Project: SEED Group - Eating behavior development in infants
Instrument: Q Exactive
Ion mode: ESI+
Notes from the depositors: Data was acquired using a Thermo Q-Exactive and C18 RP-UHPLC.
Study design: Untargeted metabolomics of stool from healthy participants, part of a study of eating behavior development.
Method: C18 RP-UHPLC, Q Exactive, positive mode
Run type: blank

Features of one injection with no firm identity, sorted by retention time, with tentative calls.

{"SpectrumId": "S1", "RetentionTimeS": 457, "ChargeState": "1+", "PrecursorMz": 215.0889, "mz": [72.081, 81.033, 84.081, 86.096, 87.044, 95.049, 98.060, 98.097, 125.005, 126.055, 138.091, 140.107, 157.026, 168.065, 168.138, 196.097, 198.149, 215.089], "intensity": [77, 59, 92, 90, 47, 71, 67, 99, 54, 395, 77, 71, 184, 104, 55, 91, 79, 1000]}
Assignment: By mass alone: 98.060 C5H8NO+, 87.044 C4H7O2+, 84.081 C5H10N+, 72.081 C4H10N+.

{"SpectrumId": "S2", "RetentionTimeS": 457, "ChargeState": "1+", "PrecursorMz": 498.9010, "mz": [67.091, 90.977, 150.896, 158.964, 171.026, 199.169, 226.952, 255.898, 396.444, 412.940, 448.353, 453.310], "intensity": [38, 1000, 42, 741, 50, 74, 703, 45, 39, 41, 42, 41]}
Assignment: Probably not a sample metabolite as such: salt cluster ion, C7H3O10F6Na6+. Confidence 0.96.

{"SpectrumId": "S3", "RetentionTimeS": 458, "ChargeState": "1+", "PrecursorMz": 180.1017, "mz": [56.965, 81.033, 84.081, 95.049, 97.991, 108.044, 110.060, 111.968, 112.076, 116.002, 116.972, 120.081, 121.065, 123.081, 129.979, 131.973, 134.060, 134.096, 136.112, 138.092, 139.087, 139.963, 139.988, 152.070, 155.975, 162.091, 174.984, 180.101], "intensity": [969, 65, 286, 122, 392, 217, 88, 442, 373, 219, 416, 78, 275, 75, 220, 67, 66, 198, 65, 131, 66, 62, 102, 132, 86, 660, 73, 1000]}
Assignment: Ion C10H14NO2+, likely [M+H]+ of C10H13NO2; structure open.

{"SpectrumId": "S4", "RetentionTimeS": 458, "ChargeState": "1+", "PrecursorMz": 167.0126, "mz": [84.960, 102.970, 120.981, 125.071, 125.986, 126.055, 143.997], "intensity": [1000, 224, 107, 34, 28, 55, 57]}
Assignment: Reads as inorganic or metal-containing ion. Confidence 0.80.

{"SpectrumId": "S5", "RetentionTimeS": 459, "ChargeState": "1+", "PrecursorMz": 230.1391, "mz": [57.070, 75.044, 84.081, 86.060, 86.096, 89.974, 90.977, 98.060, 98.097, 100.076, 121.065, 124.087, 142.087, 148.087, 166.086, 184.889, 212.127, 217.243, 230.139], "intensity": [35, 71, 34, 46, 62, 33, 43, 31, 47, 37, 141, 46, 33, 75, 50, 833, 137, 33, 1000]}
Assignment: Ion formula probably C11H20NO4+. This scan alone may not settle the call.

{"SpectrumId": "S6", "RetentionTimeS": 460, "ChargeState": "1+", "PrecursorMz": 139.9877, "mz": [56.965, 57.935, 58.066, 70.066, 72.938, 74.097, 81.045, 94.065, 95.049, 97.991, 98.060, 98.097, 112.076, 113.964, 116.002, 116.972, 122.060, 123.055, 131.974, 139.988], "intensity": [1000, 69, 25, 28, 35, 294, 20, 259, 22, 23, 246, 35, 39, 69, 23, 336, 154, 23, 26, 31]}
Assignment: No confident match or formula.

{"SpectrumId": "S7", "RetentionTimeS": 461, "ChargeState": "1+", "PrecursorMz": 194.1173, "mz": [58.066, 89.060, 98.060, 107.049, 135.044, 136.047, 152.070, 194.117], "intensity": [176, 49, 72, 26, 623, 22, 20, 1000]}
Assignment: [M]+ of C11H16NO2; best candidate, uncertain: (4-carboxyphenyl)methyl-trimethylazanium, C[N+](C)(C)Cc1ccc(C(=O)O)cc1. Confidence 0.56.
Peaks: 58.066 C3H8N+ (C8H8O2 lost); 98.060 C5H8NO+ (C6H8O lost); 107.049 C7H7O+ (C4H9NO lost); 135.044 C8H7O2+ (C3H9N lost); 194.117 C11H16NO2+ precursor
Possible structures for C11H16NO2 [M]+ (probability): 0.56 (4-carboxyphenyl)methyl-trimethylazanium, C[N+](C)(C)Cc1ccc(C(=O)O)cc1; 0.06 (3-carboxyphenyl)methyl-trimethylazanium, C[N+](C)(C)Cc1cccc(C(=O)O)c1; 0.38 something else

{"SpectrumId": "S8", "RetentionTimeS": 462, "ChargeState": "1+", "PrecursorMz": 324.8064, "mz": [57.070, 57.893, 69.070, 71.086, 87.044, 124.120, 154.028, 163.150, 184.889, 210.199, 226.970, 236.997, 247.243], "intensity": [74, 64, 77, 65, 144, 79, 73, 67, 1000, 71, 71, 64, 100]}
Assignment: By mass alone: 87.044 C4H7O2+, 71.086 C5H11+, 69.070 C5H9+, 57.070 C4H9+.

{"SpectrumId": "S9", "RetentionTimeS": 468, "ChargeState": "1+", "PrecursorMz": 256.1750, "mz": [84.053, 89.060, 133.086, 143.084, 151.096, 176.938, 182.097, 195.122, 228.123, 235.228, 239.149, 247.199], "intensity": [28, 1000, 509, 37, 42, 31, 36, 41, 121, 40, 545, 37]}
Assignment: Likely pentaethylene glycol, OCCOCCOCCOCCOCCO or a close isomer (C10H22O6, [M+NH4]+). Class: Organooxygen compounds. Confidence 0.74.
Peaks: 89.060 C4H9O2+ (C6H17NO4 lost); 133.086 C6H13O3+ (C4H13NO3 lost); 151.096 C6H15O4+ (C4H11NO2 lost); 195.122 C8H19O5+ (C2H7NO lost); 239.149 C10H23O6+ (NH3 lost)
Possible structures for C10H22O6 [M+NH4]+ (probability): 0.45 pentaethylene glycol, OCCOCCOCCOCCOCCO; 0.55 something else

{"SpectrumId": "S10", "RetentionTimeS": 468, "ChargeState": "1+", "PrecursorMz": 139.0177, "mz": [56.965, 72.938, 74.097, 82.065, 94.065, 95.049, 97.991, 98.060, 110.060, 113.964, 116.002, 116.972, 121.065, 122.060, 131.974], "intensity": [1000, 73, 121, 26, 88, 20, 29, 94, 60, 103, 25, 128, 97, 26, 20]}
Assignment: Reads as inorganic or metal-containing ion. Confidence 0.80.

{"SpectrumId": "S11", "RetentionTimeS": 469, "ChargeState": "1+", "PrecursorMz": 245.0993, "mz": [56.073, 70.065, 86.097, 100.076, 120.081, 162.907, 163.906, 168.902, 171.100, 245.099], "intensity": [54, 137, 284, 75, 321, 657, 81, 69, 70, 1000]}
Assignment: Neutral losses: C2H2O3 to 171.100. By mass alone: 120.081 C8H10N+, 100.076 C5H10NO+, 86.097 C5H12N+, 70.065 C4H8N+.

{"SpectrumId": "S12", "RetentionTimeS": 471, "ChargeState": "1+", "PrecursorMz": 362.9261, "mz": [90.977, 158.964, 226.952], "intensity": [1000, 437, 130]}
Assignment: Probably not a sample metabolite as such: salt cluster ion, C5H5O10Na6+. Confidence 0.94.

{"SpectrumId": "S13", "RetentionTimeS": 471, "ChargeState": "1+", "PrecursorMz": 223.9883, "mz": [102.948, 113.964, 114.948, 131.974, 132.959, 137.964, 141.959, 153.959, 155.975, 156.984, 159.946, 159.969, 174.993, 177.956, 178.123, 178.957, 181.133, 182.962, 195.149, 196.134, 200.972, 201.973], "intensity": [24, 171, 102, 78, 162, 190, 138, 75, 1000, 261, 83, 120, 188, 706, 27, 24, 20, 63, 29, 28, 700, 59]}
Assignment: Reads as inorganic or metal-containing ion. Confidence 0.80.

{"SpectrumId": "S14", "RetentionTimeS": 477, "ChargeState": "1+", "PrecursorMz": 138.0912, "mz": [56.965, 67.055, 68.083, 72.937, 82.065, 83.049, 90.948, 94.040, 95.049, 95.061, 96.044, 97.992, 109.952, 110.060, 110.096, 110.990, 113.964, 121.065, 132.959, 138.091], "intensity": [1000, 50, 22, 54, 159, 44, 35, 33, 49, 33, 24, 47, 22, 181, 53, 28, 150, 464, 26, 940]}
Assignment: Ion formula C8H12NO+; adduct and structure open.

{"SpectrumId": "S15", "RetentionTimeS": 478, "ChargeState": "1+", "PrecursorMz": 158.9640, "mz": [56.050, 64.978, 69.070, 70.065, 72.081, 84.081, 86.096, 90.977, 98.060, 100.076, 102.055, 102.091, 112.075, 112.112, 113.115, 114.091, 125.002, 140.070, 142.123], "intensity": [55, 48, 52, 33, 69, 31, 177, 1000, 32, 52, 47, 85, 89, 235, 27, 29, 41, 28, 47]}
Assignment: Reads as inorganic or metal-containing ion. This scan alone may not settle the call. Confidence 0.78.
